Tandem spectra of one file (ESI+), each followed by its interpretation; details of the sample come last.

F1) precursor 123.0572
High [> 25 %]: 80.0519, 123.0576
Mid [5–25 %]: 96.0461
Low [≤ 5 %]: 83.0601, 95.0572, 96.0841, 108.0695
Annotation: Neutral losses: HCN to 96.0461, HNCO to 80.0519. Small ions: 96.0461 C5H6NO+. Observed at 361 s.

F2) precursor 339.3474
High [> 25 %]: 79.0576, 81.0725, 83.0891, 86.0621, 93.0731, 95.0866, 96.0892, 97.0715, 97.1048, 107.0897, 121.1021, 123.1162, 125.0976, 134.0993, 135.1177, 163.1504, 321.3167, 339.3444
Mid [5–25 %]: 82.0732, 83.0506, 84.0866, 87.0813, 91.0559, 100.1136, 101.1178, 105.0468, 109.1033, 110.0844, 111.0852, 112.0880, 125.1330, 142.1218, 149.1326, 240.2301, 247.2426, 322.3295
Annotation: Small ions: 135.1177 C10H15+, 125.1330 C9H17+, 125.0976 C8H13O+, 121.1021 C9H13+, 100.1136 C6H14N+, 95.0866 C7H11+, 83.0506 C5H7O+. Observed at 341 s.

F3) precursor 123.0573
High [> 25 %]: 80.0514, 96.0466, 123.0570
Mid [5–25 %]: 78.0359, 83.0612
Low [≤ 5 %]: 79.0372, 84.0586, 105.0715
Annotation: Neutral losses: HCN to 96.0466, HNCO to 80.0514. Small ions: 83.0612 C4H7N2+. Observed at 356 s.

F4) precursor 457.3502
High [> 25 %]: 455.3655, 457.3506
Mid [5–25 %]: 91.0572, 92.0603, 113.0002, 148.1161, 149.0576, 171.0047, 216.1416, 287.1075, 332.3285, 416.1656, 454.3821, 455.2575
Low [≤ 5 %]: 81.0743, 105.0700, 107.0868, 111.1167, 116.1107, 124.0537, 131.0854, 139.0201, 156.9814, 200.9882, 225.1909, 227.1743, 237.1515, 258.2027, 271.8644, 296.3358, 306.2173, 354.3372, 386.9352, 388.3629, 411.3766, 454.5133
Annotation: Small ions: 111.1167 C8H15+, 107.0868 C8H11+. Observed at 345 s.

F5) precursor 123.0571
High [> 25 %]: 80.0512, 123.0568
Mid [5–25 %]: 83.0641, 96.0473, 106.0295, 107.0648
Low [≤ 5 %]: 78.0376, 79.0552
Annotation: Neutral losses: HCN to 96.0473, HNCO to 80.0512. Small ions: 80.0512 C5H6N+, 79.0552 C6H7+. Observed at 364 s.

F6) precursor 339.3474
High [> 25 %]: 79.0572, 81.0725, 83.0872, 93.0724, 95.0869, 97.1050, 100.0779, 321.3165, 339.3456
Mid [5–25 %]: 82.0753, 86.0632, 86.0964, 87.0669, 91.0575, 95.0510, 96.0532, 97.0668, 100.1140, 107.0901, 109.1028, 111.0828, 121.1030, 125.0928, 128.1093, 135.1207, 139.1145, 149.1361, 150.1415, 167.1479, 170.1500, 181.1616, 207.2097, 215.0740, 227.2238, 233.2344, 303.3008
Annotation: Small ions: 109.1028 C8H13+, 95.0869 C7H11+, 86.0964 C5H12N+, 83.0872 C6H11+. Observed at 342 s.

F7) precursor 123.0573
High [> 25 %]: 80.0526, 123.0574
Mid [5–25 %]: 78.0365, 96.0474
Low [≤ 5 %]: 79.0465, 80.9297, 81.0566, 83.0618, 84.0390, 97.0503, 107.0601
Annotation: Neutral losses: HCN to 96.0474, HNCO to 80.0526, CH3NO to 78.0365. Observed at 365 s.

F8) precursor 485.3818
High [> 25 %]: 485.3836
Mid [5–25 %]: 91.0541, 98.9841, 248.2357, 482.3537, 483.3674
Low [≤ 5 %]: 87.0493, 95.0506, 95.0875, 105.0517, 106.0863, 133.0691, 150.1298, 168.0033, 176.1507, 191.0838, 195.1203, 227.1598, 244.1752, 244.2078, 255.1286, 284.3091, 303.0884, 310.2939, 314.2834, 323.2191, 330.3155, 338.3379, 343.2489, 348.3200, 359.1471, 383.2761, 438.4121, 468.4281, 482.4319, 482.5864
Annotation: Small ions: 106.0863 C4H12NO2+, 95.0506 C6H7O+. Observed at 342 s.

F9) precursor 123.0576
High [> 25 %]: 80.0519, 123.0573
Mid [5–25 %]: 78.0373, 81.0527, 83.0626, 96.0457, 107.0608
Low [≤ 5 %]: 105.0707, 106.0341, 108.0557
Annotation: Neutral losses: HCN to 96.0457, HNCO to 80.0519. Small ions: 96.0457 C5H6NO+. Observed at 353 s.

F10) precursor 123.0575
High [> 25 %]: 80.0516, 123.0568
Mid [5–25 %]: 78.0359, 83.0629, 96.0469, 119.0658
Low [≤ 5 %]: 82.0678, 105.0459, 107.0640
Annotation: Neutral losses: HCN to 96.0469, HNCO to 80.0516. Observed at 355 s.

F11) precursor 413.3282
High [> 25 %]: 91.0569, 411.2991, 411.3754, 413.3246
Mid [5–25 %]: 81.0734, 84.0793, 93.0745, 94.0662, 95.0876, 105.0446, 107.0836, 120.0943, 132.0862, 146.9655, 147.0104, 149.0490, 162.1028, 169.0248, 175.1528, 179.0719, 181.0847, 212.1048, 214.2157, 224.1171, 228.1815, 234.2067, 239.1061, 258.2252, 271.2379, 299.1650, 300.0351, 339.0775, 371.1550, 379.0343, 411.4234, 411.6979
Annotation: Small ions: 94.0662 C6H8N+, 84.0793 C5H10N+. Observed at 345 s.

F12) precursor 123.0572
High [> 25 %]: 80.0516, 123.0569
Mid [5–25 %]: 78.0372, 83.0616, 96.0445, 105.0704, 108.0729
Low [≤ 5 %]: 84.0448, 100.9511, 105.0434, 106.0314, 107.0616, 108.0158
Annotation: Neutral losses: HNCO to 80.0516. Small ions: 83.0616 C4H7N2+. Observed at 362 s.

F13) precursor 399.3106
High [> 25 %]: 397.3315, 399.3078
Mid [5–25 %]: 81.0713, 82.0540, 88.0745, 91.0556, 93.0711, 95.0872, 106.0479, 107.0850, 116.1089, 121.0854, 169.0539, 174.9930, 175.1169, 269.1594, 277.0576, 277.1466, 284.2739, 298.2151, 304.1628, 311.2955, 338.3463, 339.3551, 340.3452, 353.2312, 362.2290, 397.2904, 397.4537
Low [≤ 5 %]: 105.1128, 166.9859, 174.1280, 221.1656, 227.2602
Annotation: Small ions: 121.0854 C5H13O3+, 105.1128 C3H13N4+, 95.0872 C7H11+, 93.0711 C7H9+, 88.0745 C4H10NO+, 81.0713 C6H9+. Observed at 349 s.

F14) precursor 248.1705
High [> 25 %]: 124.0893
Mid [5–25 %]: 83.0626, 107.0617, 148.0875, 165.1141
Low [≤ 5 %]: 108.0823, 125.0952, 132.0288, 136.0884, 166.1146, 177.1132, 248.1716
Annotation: The ion is C12H19N6+. What was isolated is the M+1 isotope of that ion. Observed at 364 s.

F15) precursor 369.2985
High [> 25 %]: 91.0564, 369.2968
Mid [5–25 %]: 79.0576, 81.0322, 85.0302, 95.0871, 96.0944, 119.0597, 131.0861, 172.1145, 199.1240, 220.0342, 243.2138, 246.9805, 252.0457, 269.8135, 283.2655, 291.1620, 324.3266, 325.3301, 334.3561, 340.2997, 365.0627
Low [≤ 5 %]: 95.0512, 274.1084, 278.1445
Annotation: Small ions: 131.0861 C10H11+, 95.0871 C7H11+. Observed at 340 s.

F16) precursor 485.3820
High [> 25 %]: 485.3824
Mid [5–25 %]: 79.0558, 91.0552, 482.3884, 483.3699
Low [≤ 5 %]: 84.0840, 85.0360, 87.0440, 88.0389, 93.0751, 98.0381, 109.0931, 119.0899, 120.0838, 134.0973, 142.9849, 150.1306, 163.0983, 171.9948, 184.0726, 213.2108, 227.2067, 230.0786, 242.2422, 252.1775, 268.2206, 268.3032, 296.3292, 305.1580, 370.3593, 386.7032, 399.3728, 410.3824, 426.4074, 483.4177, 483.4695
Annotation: Small ions: 134.0973 C9H12N+, 91.0552 C7H7+, 88.0389 C3H6NO2+, 87.0440 C4H7O2+, 79.0558 C6H7+. Observed at 343 s.

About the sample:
Source: Mus musculus
Acquired on: maXis
Study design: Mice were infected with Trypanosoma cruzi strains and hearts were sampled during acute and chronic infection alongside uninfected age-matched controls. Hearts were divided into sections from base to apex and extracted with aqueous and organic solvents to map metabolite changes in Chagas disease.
Run details: health: chronic Trypanosoma cruzi infection (Chagas disease); material: heart tissue
Data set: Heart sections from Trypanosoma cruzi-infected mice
